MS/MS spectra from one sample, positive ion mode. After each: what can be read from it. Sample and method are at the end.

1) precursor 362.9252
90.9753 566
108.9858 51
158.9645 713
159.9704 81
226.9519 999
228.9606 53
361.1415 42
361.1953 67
Likely inorganic or metal-containing ion. (p = 0.80). It comes off at 608 s.

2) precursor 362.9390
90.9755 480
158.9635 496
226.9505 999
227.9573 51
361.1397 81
Likely inorganic or metal-containing ion. (p = 0.80). It comes off at 606 s.

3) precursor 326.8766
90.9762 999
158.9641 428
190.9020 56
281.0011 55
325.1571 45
Reads as salt cluster ion (C2H6O6Cl2Na4K+). (p = 0.97). It comes off at 611 s.

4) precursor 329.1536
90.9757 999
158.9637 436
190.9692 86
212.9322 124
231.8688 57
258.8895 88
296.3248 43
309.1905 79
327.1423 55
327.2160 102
Tentative composition C15H25N2O4S+. Some main peaks are unassigned, so the spectrum may be mixed. It comes off at 618 s.

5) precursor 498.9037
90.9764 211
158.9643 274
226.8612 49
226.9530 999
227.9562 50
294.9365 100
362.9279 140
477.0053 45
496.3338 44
Likely inorganic or metal-containing ion. (p = 0.80). It comes off at 621 s.

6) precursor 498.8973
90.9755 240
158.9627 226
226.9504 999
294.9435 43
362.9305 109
Likely inorganic or metal-containing ion. (p = 0.80). It comes off at 622 s.

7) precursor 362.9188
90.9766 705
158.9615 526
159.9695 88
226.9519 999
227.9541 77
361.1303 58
Likely inorganic or metal-containing ion. (p = 0.80). It comes off at 605 s.

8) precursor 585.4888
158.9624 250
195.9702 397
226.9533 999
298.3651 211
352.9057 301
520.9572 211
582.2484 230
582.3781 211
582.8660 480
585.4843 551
Tentative composition C36H66NaO4+. A better scan would help confirm this. Some main peaks are unassigned, so the spectrum may be mixed. It comes off at 606 s.

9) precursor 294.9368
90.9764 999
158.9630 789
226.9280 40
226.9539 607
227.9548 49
Likely inorganic or metal-containing ion. (p = 0.80). It comes off at 610 s.

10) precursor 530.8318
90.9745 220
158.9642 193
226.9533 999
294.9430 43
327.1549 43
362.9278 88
Likely inorganic or metal-containing ion. (p = 0.80). It comes off at 612 s.

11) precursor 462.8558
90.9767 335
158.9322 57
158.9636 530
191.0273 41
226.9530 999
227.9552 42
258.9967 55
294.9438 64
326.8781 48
Likely inorganic or metal-containing ion. (p = 0.80). It comes off at 613 s.

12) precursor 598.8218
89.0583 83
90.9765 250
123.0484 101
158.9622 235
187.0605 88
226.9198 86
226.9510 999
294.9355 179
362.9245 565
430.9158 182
Likely inorganic or metal-containing ion. (p = 0.65). It comes off at 618 s.

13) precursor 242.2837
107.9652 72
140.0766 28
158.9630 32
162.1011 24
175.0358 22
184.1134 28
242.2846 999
Tentative composition C16H36N+. A better scan would help confirm this. It comes off at 605 s.

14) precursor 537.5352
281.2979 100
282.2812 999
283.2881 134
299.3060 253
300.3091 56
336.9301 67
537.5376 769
Ion formula C34H69N2O2+; adduct and structure open. A better scan would help confirm this. It comes off at 623 s.

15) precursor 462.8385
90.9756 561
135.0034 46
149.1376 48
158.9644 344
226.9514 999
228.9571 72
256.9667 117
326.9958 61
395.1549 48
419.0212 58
Likely inorganic or metal-containing ion. (p = 0.65). It comes off at 615 s.

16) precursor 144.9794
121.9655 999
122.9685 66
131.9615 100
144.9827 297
Likely inorganic or metal-containing ion. (p = 0.80). It comes off at 605 s.

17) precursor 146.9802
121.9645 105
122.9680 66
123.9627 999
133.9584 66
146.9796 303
Likely inorganic or metal-containing ion. (p = 0.80). It comes off at 630 s.

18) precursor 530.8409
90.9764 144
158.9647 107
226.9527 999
Likely inorganic or metal-containing ion. (p = 0.80). It comes off at 617 s.

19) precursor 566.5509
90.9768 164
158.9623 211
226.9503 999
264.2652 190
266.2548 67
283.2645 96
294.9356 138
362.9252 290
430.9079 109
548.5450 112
Ion formula C36H72NO3+; adduct and structure open. A better scan would help confirm this. Some main peaks are unassigned, so the spectrum may be mixed. It comes off at 628 s.

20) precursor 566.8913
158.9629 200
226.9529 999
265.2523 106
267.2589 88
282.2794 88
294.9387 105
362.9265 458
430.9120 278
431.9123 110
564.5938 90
Likely inorganic or metal-containing ion. (p = 0.65). It comes off at 630 s.

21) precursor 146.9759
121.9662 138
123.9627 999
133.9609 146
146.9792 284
Likely inorganic or metal-containing ion. (p = 0.80). It comes off at 609 s.

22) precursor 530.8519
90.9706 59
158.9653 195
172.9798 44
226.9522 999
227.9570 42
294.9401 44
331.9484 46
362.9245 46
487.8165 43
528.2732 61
Likely inorganic or metal-containing ion. (p = 0.65). It comes off at 618 s.

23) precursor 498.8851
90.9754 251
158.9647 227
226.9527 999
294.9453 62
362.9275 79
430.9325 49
Likely inorganic or metal-containing ion. (p = 0.80). It comes off at 625 s.

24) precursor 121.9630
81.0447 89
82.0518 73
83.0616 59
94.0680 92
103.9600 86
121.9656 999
Likely inorganic or metal-containing ion. A better scan would help confirm this. (p = 0.73). It comes off at 609 s.

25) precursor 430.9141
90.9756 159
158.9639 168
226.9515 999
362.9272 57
Likely inorganic or metal-containing ion. (p = 0.80). It comes off at 614 s.

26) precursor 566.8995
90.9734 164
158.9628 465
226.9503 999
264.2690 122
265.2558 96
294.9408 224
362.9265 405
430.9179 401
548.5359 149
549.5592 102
Likely inorganic or metal-containing ion. (p = 0.80). It comes off at 627 s.

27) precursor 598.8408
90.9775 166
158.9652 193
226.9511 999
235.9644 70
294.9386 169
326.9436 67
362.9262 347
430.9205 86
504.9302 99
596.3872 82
Likely inorganic or metal-containing ion. (p = 0.65). It comes off at 623 s.

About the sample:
Organism or sample type: Homo sapiens
Mass spectrometer: impact
Study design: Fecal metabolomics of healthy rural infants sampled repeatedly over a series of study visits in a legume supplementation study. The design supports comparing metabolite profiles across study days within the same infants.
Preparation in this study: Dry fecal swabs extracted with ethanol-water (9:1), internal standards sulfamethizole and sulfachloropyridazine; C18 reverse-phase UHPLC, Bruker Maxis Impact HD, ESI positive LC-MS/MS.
Time: day 2
Clinical group: healthy
Method: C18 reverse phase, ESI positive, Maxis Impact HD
Extract: ethanol-water (9:1)
Material: feces
Project: Malawi Legume Study
Tags: Stool, metabolomics
